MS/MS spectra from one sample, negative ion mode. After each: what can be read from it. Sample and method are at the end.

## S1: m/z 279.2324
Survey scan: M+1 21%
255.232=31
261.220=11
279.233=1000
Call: Best ion formula, uncertain: C18H31O2-. This scan alone may not settle the call. Retention 0.6 min. Energy setting: 30.

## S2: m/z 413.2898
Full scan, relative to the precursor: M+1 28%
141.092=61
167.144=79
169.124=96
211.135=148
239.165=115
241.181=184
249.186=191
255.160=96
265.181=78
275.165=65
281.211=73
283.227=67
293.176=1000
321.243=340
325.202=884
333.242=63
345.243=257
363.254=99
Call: Best ion formula, uncertain: C23H41O6-. Retention 0.6 min. Energy setting: 30.
Fragment ions: 363.254 C22H35O4- loss of CH6O2 | 345.243 C22H33O3- loss of CH8O3 | 333.242 C21H33O3- loss of C2H8O3 | 325.202 C18H29O5- loss of C5H12O | 321.243 C20H33O3- loss of C3H8O3 | 283.227 C17H31O3- | 281.211 C17H29O3- | 265.181 C16H25O3- | 255.160 C14H23O4- | 249.186 C16H25O2- | 241.181 C14H25O3- | 239.165 C14H23O3- | 211.135 C12H19O3- | 169.124 C10H17O2- | 167.144 C11H19O- | 141.092 C8H13O2-

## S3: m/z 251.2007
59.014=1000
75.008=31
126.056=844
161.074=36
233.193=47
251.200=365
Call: Ion C16H27O2-, likely [M-H]- of C16H28O2; structure open. The spectrum may be mixed. Retention 0.7 min. Energy setting: 30.
Fragment ions: 251.200 C16H27O2- (precursor) | 233.193 C16H25O- loss of H2O | 59.014 C2H3O2-
Ranked candidates for C16H28O2 [M-H]-: tetradeca-9,12-dienyl acetate, CC=CCC=CCCCCCCCCOC(C)=O, p=0.30 | [(8Z,11Z)-tetradeca-8,11-dienyl] acetate, CCC=CCC=CCCCCCCCOC(C)=O, p=0.03 | other, p=0.67

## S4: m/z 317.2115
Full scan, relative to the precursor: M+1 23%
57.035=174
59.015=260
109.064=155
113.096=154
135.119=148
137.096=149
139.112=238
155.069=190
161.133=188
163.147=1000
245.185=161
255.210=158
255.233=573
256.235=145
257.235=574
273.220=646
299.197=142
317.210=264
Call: A weak lead: FA 20:5;O, C20H30O3, [M-H]-. Retention 0.7 min. Energy setting: 30.
Fragment ions: 317.210 C20H29O3- (precursor) | 273.220 C19H29O- loss of CO2 | 255.210 C19H27- loss of CH2O3 | 163.147 C12H19- | 161.133 C12H17- | 155.069 C8H11O3- | 139.112 C9H15O- | 137.096 C9H13O- | 135.119 C10H15- | 113.096 C7H13O- | 109.064 C7H9O- | 59.015 C2H3O2- | 57.035 C3H5O-

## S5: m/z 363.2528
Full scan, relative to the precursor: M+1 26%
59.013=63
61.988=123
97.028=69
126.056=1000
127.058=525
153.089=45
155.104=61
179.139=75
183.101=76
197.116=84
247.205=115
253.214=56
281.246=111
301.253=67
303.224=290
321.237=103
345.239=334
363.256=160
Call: Composition C22H35O4-; not identified further. This scan alone may not settle the call. Some main peaks are unassigned, so the spectrum may be mixed. Retention 0.7 min. Energy setting: 30.

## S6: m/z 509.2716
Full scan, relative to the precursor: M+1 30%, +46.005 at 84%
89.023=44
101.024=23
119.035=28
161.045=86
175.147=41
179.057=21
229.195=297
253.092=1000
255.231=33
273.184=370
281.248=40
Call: Probably MGMG 18:5, C27H42O9, as [M-H]-. Retention 0.7 min. Energy setting: 30.
Fragment ions: 281.248 C18H33O2- | 273.184 C18H25O2- | 253.092 C9H17O8- | 229.195 C17H25- | 161.045 C6H9O5- | 89.023 C3H5O3-

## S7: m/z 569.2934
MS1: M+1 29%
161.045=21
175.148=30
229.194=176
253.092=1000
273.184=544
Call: A weak lead: MGMG 18:5, C27H42O9, [M+CH3COO]-. Retention 0.7 min. Energy setting: 30.
Fragment ions: 273.184 C18H25O2- | 253.092 C9H17O8- | 229.194 C17H25-

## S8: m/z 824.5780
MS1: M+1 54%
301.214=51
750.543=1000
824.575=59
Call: Ion C46H83NO9P-, likely [M+CH3COO]- of C44H80NO7P; structure open. Class: Glycerophospholipids. Retention 0.7 min. Energy setting: 30.
Fragment ions: 824.575 C46H83NO9P- (precursor) | 301.214 C20H29O2-

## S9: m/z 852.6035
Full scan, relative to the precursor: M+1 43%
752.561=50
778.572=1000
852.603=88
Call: Probably PC O-38:6, C46H82NO7P, as [M+CH3COO]-. The selected precursor is its M+2 isotope peak. Retention 0.7 min. Energy setting: 30.

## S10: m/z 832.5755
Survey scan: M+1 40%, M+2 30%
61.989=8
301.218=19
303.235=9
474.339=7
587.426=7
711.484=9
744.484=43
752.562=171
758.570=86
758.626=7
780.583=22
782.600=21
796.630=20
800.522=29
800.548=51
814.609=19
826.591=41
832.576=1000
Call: Best ion formula, uncertain: C48H83NO8P-. This ion alone may not settle the call. Retention 0.7 min. Energy setting: 30.

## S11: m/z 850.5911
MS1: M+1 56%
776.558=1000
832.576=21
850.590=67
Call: Probably PC O-38:6, C46H82NO7P, as [M+CH3COO]-. This scan alone may not settle the call. Retention 0.7 min. Energy setting: 30.

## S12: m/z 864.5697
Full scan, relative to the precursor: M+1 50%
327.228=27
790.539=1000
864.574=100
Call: Probably PC 38:6, C46H80NO8P, as [M+CH3COO]-. Retention 0.7 min. Energy setting: 30.

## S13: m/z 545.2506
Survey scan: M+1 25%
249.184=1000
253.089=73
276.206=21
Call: Probably MGMG 18:5, C27H42O9, as [M+Cl]-. This ion alone may not settle the call. Retention 0.7 min. Energy setting: 30.
Fragment ions: 253.089 C16H13O3- | 249.184 C16H25O2-

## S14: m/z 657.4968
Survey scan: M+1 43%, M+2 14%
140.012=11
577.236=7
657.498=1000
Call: A weak lead: PE-Cer 34:2;O2, C36H71N2O6P, [M-H]-. This scan alone may not settle the call. Retention 0.7 min. Energy setting: 30.

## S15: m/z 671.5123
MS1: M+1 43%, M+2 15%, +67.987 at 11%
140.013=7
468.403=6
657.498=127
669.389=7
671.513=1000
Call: Ion C37H72N2O6P-, likely [M-H]- of C37H73N2O6P; structure open. Class: Sphingolipids. Retention 0.7 min. Energy setting: 30.
Fragment ions: 671.513 C37H72N2O6P- (precursor) | 657.498 C36H70N2O6P- loss of CH2

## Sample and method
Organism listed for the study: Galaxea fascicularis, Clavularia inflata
Instrument: ABI Sciex 6600 TripleTOF
Study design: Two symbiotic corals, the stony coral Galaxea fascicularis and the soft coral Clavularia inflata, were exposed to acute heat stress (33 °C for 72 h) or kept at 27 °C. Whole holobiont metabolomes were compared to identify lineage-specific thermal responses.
Time: 72 h
Method: HILIC, negative mode
Treatment: heat stress (33 °C)
Material: whole coral holobiont
Dataset: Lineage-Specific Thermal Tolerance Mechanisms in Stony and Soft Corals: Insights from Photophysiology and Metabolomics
